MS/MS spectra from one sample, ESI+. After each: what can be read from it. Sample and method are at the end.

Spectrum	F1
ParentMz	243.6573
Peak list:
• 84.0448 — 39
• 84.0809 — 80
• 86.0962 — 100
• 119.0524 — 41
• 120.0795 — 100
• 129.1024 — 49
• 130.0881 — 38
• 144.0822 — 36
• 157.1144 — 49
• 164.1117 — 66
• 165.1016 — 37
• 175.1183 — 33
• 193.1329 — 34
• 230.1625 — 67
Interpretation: No annotation. It comes off at 1.8 min.

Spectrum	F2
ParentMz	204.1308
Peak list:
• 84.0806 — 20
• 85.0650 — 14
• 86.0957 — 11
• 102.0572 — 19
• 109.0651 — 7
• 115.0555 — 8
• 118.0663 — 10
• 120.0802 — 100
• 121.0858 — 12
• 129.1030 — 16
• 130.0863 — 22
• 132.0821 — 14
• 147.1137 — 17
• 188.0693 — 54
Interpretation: Fragments with one fitting formula: 129.1030 C6H13N2O+. It comes off at 1.8 min.

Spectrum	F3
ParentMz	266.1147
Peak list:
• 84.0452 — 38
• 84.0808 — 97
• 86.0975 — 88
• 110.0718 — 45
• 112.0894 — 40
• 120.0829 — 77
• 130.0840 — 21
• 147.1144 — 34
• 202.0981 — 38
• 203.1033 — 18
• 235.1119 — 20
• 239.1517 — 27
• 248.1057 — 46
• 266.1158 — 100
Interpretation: The ion is C12H16N3O4+. A better scan would help confirm this. It comes off at 1.8 min.

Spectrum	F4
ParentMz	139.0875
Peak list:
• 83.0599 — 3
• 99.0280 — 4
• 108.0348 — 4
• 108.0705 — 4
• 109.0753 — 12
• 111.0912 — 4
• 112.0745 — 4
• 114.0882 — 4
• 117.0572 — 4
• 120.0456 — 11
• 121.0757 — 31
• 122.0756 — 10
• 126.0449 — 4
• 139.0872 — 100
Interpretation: The ion is C7H11N2O+. A better scan would help confirm this. It comes off at 1.8 min.

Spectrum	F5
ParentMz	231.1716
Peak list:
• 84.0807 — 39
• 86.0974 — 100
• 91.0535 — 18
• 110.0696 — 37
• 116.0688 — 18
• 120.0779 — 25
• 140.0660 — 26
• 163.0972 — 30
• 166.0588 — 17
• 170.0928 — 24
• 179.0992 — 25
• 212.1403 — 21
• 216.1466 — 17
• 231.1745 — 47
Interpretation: The ion is C11H23N2O3+. A better scan would help confirm this. It comes off at 1.8 min.

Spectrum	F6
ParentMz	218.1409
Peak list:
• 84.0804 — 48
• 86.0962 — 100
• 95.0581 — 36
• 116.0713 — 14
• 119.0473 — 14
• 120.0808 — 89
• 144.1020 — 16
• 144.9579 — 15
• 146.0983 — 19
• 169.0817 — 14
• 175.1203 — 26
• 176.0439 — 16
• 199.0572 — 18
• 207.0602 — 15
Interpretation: Fragments with one fitting formula: 116.0713 C5H10NO2+, 86.0962 C5H12N+, 84.0804 C5H10N+. It comes off at 1.8 min.

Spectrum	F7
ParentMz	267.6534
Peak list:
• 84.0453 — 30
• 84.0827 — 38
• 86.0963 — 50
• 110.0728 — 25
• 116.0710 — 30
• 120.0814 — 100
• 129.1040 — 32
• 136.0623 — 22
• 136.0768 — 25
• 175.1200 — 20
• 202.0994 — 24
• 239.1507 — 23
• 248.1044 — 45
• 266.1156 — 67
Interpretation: No annotation. It comes off at 1.8 min.

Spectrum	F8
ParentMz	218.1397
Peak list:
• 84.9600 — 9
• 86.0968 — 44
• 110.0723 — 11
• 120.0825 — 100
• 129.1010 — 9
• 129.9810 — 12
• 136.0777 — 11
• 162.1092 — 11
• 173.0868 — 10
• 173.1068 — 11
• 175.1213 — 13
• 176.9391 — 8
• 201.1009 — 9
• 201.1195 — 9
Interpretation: The ion is C10H20NO4+. A better scan would help confirm this. Some main peaks are unassigned, so the spectrum may be mixed. It comes off at 1.9 min.

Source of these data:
Organism or sample type: Eggerthella lenta
Acquired on: maXis
Preparation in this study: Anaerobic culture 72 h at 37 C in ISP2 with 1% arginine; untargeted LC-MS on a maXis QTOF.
Time: 72 h
Method: maXis
Strain: AB12n2
Setting: anaerobic, 37 C
Medium: ISP2 with 1% arginine
Project: UCSF E lenta cultures of 30 isolates
Keywords: culture
